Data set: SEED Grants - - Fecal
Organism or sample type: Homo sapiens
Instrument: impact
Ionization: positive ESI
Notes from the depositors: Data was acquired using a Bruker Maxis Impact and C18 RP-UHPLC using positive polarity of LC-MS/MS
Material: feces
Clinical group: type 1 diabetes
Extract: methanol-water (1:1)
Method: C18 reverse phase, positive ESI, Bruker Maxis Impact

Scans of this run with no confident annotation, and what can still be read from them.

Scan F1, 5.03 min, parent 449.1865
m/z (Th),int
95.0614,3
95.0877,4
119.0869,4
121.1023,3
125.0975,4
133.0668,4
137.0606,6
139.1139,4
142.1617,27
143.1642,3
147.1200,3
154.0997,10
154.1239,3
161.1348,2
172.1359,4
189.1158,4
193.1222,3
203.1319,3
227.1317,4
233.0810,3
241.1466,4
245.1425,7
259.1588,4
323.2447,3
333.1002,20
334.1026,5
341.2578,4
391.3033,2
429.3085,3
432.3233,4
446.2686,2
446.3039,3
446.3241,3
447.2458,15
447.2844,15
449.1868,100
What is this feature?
Fragments with one fitting formula: 154.1239 C9H16NO+, 125.0975 C8H13O+, 121.1023 C9H13+, 95.0614 C5H7N2+.

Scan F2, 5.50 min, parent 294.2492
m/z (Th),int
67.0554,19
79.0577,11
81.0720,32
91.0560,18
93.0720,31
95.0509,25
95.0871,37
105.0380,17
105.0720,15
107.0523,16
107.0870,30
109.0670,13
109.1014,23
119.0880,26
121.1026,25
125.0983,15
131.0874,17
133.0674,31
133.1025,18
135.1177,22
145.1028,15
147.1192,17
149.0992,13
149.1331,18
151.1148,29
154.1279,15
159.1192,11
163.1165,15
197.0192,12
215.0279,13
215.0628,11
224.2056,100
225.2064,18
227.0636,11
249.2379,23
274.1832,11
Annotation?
Fragments with one fitting formula: 67.0554 C5H7+.

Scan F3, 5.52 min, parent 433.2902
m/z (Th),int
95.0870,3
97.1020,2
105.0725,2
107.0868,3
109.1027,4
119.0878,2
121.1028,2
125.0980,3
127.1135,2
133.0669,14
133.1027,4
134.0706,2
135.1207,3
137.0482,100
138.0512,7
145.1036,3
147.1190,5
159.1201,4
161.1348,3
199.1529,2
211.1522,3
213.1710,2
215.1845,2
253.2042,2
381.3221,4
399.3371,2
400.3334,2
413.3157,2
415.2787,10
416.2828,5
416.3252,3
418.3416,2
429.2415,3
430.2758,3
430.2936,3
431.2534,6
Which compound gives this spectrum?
Candidate ion formulas, none certain: C25H41N2O2S+ (score 0.42, explains 74%). Mass differences fit H2O to 415.2787.

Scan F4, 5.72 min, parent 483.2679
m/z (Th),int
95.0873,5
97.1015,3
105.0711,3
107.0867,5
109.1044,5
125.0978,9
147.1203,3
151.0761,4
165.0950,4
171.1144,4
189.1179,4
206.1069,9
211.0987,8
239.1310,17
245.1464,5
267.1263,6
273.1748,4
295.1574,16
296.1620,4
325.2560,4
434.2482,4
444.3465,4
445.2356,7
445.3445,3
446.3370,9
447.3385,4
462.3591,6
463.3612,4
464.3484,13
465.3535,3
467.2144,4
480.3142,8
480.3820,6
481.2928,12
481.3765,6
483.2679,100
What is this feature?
Fragments with one fitting formula: 107.0867 C8H11+, 97.1015 C7H13+.

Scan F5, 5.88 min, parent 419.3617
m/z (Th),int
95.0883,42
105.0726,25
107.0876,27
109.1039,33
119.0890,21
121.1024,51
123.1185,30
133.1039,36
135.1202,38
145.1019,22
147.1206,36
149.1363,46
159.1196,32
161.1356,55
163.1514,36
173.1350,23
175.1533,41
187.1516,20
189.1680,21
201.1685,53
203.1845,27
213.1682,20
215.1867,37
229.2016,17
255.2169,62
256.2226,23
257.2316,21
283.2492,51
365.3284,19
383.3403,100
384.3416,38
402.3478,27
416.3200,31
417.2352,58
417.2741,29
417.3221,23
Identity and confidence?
Mass differences fit 2 H2O to 383.3403, 3 H2O to 365.3284. Fragments with one fitting formula: 121.1024 C9H13+.

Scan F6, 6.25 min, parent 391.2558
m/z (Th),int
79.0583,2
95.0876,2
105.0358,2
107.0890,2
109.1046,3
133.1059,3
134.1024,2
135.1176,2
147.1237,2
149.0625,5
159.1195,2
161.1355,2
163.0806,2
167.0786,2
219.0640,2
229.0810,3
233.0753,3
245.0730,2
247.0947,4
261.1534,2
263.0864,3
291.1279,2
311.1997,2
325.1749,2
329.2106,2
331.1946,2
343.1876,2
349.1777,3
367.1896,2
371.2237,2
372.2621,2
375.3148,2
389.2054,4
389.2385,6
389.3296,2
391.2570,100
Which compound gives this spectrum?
Fragments with one fitting formula: 147.1237 C5H15N4O+, 135.1176 C10H15+.

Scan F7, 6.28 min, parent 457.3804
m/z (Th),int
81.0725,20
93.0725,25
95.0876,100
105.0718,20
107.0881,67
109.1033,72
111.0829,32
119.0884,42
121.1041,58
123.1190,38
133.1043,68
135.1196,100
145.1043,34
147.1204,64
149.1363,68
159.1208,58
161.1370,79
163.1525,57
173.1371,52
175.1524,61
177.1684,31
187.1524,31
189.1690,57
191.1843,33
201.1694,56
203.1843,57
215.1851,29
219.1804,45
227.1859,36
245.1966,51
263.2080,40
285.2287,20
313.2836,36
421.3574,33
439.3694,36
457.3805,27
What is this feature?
Mass differences fit H2O to 439.3694, 2 H2O to 421.3574.

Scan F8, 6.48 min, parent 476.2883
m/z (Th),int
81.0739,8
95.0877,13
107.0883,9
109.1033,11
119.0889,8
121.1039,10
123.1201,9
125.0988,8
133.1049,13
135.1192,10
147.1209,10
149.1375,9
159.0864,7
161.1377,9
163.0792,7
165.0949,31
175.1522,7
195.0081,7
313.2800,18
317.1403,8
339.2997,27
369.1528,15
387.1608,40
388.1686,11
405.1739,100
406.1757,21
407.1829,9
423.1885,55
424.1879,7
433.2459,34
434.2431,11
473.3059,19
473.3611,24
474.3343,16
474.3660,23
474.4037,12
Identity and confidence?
Mass differences fit C3H6 to 434.2431. Fragments with one fitting formula: 149.1375 C5H17N4O+.

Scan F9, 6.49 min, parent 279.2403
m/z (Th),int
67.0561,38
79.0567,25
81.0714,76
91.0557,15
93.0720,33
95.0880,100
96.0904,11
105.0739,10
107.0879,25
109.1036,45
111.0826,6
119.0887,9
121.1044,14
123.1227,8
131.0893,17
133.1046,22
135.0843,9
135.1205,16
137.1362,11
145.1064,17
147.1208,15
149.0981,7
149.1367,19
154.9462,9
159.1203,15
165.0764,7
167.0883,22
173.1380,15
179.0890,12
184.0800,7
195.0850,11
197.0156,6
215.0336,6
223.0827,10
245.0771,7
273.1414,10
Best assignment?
Unknown.

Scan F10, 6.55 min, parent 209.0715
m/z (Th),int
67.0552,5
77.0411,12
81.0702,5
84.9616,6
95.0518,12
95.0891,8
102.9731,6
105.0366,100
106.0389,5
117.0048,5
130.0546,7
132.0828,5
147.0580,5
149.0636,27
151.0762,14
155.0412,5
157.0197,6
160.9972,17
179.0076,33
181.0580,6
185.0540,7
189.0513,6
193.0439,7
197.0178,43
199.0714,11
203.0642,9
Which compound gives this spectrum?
The ion at 105.0366 would be the monomer if this is a proton-bound dimer. Fragments with one fitting formula: 81.0702 C6H9+, 67.0552 C5H7+.

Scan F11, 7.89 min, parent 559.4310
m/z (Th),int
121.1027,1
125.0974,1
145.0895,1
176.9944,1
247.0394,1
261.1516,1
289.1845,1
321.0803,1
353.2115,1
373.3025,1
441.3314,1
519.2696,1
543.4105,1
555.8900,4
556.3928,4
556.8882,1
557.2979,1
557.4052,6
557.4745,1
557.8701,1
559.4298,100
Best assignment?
Fragments with one fitting formula: 125.0974 C8H13O+, 121.1027 C9H13+.

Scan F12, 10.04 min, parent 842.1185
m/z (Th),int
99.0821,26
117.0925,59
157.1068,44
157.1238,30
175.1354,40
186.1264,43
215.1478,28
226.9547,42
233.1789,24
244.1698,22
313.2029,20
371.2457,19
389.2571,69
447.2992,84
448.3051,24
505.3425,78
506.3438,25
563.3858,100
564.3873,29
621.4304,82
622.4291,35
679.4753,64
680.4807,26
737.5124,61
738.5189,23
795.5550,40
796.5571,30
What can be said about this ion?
Fragments with one fitting formula: 157.1238 C9H17O2+, 117.0925 C6H13O2+.

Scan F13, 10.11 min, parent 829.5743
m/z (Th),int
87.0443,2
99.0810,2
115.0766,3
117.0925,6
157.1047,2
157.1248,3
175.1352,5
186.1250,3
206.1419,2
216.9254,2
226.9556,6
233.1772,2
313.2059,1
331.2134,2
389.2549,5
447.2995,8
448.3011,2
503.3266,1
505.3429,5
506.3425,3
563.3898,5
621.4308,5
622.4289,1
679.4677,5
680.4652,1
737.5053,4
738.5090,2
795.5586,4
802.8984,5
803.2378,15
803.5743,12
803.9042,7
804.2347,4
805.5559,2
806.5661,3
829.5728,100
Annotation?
Fragments with one fitting formula: 117.0925 C6H13O2+, 87.0443 C4H7O2+.

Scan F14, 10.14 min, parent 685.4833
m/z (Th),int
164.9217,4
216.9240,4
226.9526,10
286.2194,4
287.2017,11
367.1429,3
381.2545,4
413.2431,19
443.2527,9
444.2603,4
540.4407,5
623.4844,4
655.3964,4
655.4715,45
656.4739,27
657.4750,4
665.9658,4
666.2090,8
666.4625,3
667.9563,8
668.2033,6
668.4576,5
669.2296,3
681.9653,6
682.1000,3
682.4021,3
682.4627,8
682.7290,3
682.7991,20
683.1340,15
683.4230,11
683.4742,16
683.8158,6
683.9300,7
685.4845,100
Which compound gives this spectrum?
Mass differences fit NH3 to 668.4576, CH2O to 655.4715.

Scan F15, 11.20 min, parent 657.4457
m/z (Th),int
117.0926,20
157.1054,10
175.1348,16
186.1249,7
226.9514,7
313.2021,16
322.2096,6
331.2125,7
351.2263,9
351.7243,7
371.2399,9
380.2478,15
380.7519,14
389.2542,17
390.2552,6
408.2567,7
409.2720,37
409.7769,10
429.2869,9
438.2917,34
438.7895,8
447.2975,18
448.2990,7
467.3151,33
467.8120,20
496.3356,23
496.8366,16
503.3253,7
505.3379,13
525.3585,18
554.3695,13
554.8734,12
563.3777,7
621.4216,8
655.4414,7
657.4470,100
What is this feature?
Mass differences fit 2 H2O to 621.4216. Fragments with one fitting formula: 117.0926 C6H13O2+.

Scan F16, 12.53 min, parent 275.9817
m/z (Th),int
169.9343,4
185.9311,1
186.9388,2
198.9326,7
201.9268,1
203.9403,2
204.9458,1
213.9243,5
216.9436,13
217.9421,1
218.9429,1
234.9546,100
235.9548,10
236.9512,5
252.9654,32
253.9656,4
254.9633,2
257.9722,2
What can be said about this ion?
Reads as inorganic or metal-containing ion.
